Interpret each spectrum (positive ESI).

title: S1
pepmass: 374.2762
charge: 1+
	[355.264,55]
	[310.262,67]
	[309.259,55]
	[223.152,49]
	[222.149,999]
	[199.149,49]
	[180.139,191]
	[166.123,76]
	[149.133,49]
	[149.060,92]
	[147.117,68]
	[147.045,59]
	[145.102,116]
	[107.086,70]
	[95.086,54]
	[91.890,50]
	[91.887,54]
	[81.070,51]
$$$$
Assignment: By mass alone: 166.123 C10H16NO+, 147.117 C11H15+, 145.102 C11H13+, 107.086 C8H11+, 95.086 C7H11+, 81.070 C6H9+. Retention time: 285 s.

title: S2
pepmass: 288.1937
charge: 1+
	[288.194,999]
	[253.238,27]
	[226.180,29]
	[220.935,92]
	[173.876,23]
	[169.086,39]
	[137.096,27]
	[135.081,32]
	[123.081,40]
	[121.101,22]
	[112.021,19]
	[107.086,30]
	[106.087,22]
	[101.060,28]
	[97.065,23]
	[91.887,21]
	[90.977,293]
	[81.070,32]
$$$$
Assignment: Ion formula C16H27NNaO2+; adduct and structure open. Another ion of the same compound would help confirm this. Retention time: 297 s.

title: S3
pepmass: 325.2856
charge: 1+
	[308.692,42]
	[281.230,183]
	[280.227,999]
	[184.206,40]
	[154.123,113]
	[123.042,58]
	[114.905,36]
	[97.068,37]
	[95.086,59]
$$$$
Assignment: Candidate ion formulas, none certain: C19H37N2O2+, score 0.40. Precursor loses C2H7N to 280.227. By mass alone: 154.123 C9H16NO+, 95.086 C7H11+. Retention time: 314 s.

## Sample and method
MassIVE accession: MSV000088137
